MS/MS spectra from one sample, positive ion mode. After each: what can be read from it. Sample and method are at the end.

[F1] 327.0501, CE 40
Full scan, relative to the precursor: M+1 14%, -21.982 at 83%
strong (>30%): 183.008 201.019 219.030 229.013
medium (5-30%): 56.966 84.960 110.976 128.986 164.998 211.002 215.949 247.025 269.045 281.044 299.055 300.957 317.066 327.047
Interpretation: Likely metal adduct ion. (p = 0.68). Elutes at 4.8 min.

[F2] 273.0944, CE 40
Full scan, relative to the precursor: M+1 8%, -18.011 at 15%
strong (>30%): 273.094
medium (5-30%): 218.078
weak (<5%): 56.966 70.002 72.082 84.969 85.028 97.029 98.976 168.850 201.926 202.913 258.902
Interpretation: Low-mass fragments fit 97.029 C5H5O2+, 85.028 C4H5O2+, 72.082 C4H10N+. Elutes at 4.8 min.

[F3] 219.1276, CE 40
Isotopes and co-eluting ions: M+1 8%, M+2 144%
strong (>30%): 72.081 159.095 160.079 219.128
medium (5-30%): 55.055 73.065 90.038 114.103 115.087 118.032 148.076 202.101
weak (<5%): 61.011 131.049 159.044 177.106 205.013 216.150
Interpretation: Likely formula C8H18N4OS ([M+H]+, ion C8H19N4OS+). Likely class: Carboxylic acids and derivatives. (p = 0.90). Elutes at 4.8 min.
Peaks:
  219.128 C8H19N4OS+ (precursor)
  202.101 C8H16N3OS+ (NH3 lost)
  177.106 C7H17N2OS+ (CH2N2 lost)
  160.079 C7H14NOS+ (CH5N3 lost)
  159.095 C7H15N2S+ (CH4N2O lost)
  118.032 C4H8NOS+ (C4H11N3 lost)
  115.087 C5H11N2O+ (C3H8N2S lost)
  114.103 C5H12N3+ (C3H7NOS lost)
  90.038 C3H8NS+ (C5H11N3O lost)
  73.065 C4H9O+ (C4H10N4S lost)
  72.081 C4H10N+ (C4H9N3OS lost)
  55.055 C4H7+ (C4H12N4OS lost)

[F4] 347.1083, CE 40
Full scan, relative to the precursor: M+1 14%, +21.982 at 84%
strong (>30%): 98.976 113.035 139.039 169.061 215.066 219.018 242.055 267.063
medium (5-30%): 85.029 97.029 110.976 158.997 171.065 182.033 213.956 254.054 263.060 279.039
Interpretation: Likely formula C13H18N2O9 ([M+H]+, ion C13H19N2O9+). (p = 0.75). Elutes at 4.8 min.
Peaks:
  279.039 C12H9NO7+•
  267.063 C11H11N2O6+ (C2H8O3 lost)
  254.054 C10H10N2O6+•
  242.055 C9H10N2O6+•
  215.066 C8H11N2O5+ (C5H8O4 lost)
  182.033 C7H6N2O4+•
  171.065 C8H11O4+ (C5H8N2O5 lost)
  169.061 C7H9N2O3+ (C6H10O6 lost)
  139.039 C7H7O3+
  113.035 C4H5N2O2+
  97.029 C5H5O2+
  85.029 C4H5O2+

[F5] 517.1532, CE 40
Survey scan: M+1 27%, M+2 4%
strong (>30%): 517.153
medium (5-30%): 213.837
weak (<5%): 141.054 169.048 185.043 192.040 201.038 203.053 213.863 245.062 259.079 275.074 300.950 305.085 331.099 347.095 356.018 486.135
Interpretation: Best ion formula, uncertain: C20H30NaO14+. (p = 0.79). Elutes at 4.9 min.
Peaks:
  517.153 C20H30NaO14+ (precursor)
  486.135 C19H27NaO13+•
  347.095 C12H20NaO10+ (C8H10O4 lost)
  331.099 C12H20NaO9+ (C8H10O5 lost)
  305.085 C10H18NaO9+
  275.074 C9H16NaO8+
  259.079 C9H16NaO7+
  203.053 C6H12NaO6+
  201.038 C6H10NaO6+
  192.040 C8H9NaO4+•
  185.043 C6H10NaO5+
  169.048 C6H10NaO4+
  141.054 C7H9O3+

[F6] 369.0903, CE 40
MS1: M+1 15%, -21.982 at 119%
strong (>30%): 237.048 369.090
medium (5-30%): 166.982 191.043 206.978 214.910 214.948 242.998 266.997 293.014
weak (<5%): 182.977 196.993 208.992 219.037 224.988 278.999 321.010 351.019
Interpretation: Likely formula C13H18N2O9 ([M+Na]+, ion C13H18N2NaO9+). (p = 0.82). Elutes at 4.8 min.
Peaks:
  369.090 C13H18N2NaO9+ (precursor)
  242.998 C6H6NNaO8+•
  237.048 C8H10N2NaO5+ (C5H8O4 lost)
  219.037 C8H8N2NaO4+ (C5H10O5 lost)
  208.992 C5H5O9+ (C8H13N2Na lost)
  206.978 C5H3O9+ (C8H15N2Na lost)
  196.993 C4H5O9+ (C9H13N2Na lost)
  191.043 C7H8N2NaO3+ (C6H10O6 lost)
  182.977 C3H3O9+ (C10H15N2Na lost)

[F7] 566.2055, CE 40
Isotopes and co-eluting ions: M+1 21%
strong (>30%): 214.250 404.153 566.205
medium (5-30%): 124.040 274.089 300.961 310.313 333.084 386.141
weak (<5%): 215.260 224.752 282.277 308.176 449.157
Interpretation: Neutral losses: C6H10O5 to 404.153. Low-mass fragments fit 124.040 C6H6NO2+. Elutes at 4.9 min.

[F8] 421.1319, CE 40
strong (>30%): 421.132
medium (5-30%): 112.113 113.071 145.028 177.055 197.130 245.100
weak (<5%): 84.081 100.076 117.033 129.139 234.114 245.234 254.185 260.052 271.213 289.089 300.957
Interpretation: Neutral losses: C6H8O6 to 245.100. Low-mass fragments fit 129.139 C7H17N2+, 113.071 C5H9N2O+, 112.113 C7H14N+, 100.076 C5H10NO+, 84.081 C5H10N+. Often a marker: 84.081 (lysine or pipecolate immonium); isomers are possible. The spectrum may be mixed. Elutes at 4.8 min.

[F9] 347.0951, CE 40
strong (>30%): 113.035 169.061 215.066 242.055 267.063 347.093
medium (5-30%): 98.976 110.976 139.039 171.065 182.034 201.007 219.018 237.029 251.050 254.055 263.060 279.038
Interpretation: Low-mass fragments fit 169.061 C7H9N2O3+, 113.035 C4H5N2O2+. The spectrum may be mixed. Elutes at 4.8 min.

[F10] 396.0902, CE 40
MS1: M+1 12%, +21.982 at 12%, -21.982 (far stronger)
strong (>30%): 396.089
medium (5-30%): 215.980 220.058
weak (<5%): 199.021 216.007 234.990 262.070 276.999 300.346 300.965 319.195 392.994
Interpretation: The ion is C15H19NNaO10+. Another ion of the same compound would help confirm this. Elutes at 4.9 min.

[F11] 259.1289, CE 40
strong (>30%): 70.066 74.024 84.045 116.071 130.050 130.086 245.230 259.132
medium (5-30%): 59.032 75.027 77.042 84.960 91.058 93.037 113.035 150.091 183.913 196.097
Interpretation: Neutral losses: C5H7NO3 to 130.086. Candidate ion formulas, none certain: C11H19N2O5+ 0.83. Top candidate: [M+H]+ of C11H18N2O5. Assuming C11H19N2O5+: main product ions: 196.097 C10H14NO3+, 150.091 C9H12NO+, 130.086 C6H12NO2+, 130.050 C5H8NO3+, 116.071 C5H10NO2+, 113.035 C4H5N2O2+, 84.045 C4H6NO+, 74.024 C2H4NO2+, 70.066 C4H8N+. The spectrum may be mixed. Elutes at 4.8 min.

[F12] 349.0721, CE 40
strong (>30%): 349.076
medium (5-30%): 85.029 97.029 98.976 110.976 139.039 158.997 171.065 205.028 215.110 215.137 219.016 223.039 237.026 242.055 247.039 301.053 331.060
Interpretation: Probably not a sample metabolite as such: calcium adduct ion, CaC17H18O4Na+. (p = 0.52) The spectrum may be mixed. Elutes at 4.8 min.

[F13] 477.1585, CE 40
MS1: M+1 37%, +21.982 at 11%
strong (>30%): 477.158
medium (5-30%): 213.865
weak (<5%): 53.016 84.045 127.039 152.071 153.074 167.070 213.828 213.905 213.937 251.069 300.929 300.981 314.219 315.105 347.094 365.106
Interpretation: Neutral losses: C6H10O5 to 315.105. Low-mass fragments fit 84.045 C4H6NO+. Elutes at 4.8 min.

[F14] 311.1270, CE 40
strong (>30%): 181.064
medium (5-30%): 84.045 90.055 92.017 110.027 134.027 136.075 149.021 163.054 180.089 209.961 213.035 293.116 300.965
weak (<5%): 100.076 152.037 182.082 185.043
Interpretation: Likely formula C11H22N2O6S ([M+H]+, ion C11H23N2O6S+). (p = 0.89) The spectrum may be mixed. Elutes at 4.8 min.
Structure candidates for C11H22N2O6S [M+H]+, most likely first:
  CC(C)(CO)C(O)C(=O)NCCC(=O)NCCS(=O)O (in silico) 0.22
  none of these 0.78
Peaks:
  293.116 C11H21N2O5S+ (H2O lost)
  182.082 C9H12NO3+ (C2H11NO3S lost)
  181.064 C5H13N2O3S+ (C6H10O3 lost)
  163.054 C5H11N2O2S+ (C6H12O4 lost)
  149.021 C3H5N2O5+ (C8H18OS lost)
  136.075 C8H10NO+ (C3H13NO5S lost)
  134.027 C4H8NO2S+ (C7H15NO4 lost)
  110.027 C2H8NO2S+
  100.076 C5H10NO+
  92.017 C2H6NOS+
  90.055 C3H8NO2+
  84.045 C4H6NO+

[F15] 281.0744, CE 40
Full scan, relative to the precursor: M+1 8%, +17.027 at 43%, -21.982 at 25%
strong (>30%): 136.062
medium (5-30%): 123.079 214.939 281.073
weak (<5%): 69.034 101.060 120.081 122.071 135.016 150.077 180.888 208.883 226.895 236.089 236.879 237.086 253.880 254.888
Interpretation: Likely inorganic or metal-containing ion. A better scan would help confirm this. (p = 0.78). Elutes at 4.8 min.

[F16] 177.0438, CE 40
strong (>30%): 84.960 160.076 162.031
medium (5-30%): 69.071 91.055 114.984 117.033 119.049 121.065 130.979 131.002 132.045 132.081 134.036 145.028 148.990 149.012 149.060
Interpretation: Probably not a sample metabolite as such: calcium adduct ion, CaC6H12NONa+. (p = 0.76) The spectrum may be mixed. Elutes at 4.9 min.

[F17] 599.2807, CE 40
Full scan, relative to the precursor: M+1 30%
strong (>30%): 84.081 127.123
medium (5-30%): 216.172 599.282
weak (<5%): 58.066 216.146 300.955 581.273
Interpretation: Candidate ion formulas, none certain: C28H43N2O12+ 0.69; C27H44N4O9P+ 0.25. Assuming C28H43N2O12+: main product ions: 581.273 C28H41N2O11+, 127.123 C7H15N2+, 84.081 C5H10N+, 58.066 C3H8N+. Elutes at 4.8 min.

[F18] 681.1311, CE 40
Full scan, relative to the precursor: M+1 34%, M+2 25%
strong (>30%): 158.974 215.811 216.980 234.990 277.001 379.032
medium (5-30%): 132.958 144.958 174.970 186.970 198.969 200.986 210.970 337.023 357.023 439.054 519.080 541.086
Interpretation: Neutral losses: C6H10O5 to 519.080. Elutes at 4.8 min.

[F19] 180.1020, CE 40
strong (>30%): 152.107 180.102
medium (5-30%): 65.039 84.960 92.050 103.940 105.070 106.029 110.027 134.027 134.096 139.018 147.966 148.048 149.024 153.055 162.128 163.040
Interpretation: [M+H]+ of C10H13NO2; best candidate, uncertain: fusaric acid, CCCCc1ccc(C(=O)O)nc1. (p = 0.64) The spectrum may be mixed. Elutes at 4.8 min.
Structure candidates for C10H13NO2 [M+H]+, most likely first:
  fusaric acid, CCCCc1ccc(C(=O)O)nc1 0.64
  none of these 0.36
Peaks:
  180.102 C10H14NO2+ (precursor)
  152.107 C9H14NO+ (CO lost)
  134.096 C9H12N+ (CH2O2 lost)
  106.029 C6H4NO+ (C4H10O lost)
  105.070 C8H9+ (C2H5NO2 lost)
  92.050 C6H6N+ (C4H8O2 lost)
  65.039 C5H5+ (C5H9NO2 lost)

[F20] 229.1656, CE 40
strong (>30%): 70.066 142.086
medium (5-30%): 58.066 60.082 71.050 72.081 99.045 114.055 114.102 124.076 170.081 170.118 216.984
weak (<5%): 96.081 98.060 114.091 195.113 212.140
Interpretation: Candidate ion formulas, none certain: C10H21N4O2+ 0.94. Top candidate: [M+H]+ of C10H20N4O2. Assuming C10H21N4O2+: fragment formulas: 170.118 C9H16NO2+, 142.086 C7H12NO2+, 124.076 C7H10NO+, 114.102 C5H12N3+, 114.091 C6H12NO+, 114.055 C5H8NO2+, 99.045 C5H7O2+, 98.060 C5H8NO+, 72.081 C4H10N+, 71.050 C4H7O+, 70.066 C4H8N+, 60.082 C3H10N+, 58.066 C3H8N+. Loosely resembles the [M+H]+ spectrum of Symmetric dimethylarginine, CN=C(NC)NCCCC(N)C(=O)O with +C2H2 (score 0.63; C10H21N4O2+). The spectrum may be mixed. Elutes at 4.9 min.

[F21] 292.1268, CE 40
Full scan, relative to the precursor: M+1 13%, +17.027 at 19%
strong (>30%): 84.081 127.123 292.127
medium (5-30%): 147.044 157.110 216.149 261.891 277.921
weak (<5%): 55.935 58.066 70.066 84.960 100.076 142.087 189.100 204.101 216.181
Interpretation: Low-mass fragments fit 127.123 C7H15N2+, 84.081 C5H10N+. Often a marker: 84.081 (lysine or pipecolate immonium); isomers are possible. Candidate ion formulas, none certain: C12H19N3NaO4+ 0.11. Elutes at 4.8 min.

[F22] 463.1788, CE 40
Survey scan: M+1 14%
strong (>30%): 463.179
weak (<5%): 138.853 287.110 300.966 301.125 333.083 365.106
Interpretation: Best ion formula, uncertain: C18H32NaO12+. (p = 0.82). Elutes at 4.8 min.
Structure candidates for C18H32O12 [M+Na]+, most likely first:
  CCCCCC(=O)OCC1OC(OC2OC(CO)C(O)C(O)C2O)C(O)C(O)C1O 0.20
  none of these 0.80
Peaks:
  463.179 C18H32NaO12+ (precursor)
  365.106 C12H22NaO11+ (C6H10O lost)
  301.125 C12H22NaO7+ (C6H10O5 lost)
  287.110 C11H20NaO7+ (C7H12O5 lost)

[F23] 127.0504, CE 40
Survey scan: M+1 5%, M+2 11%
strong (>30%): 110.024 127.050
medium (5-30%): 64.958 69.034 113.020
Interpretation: Likely formula C5H6N2O2 ([M+H]+, ion C5H7N2O2+). (p = 0.71). Elutes at 4.9 min.
Structure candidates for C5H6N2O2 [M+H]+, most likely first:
  6-methyl-1H-pyrimidine-2,4-dione, Cc1cc(=O)[nH]c(=O)[nH]1 0.34
  3-hydroxyfuran-2-carboximidamide, N=C(N)c1occc1O 0.03
  none of these 0.63
Peaks:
  127.050 C5H7N2O2+ (precursor)
  110.024 C5H4NO2+ (NH3 lost)
  69.034 C4H5O+ (CH2N2O lost)

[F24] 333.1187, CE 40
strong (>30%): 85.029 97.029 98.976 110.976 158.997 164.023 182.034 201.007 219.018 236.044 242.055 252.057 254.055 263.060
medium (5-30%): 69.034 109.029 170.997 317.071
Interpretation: Low-mass fragments fit 97.029 C5H5O2+, 85.029 C4H5O2+, 69.034 C4H5O+. The spectrum may be mixed. Elutes at 4.8 min.

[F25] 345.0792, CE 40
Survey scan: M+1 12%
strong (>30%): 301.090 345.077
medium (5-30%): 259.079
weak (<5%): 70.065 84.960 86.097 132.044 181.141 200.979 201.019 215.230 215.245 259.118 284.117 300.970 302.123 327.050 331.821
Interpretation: Neutral losses: CO2 to 301.090, C3H2O3 to 259.079. Low-mass fragments fit 86.097 C5H12N+, 70.065 C4H8N+. Elutes at 4.8 min.

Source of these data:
Species: Triticum aestivum
Instrument: Thermo Q Exactive HF-X Orbitrap
Material: grain
Method: positive polarity, C18
Strain: Zhengmai 7698
Extract: 80% methanol
Run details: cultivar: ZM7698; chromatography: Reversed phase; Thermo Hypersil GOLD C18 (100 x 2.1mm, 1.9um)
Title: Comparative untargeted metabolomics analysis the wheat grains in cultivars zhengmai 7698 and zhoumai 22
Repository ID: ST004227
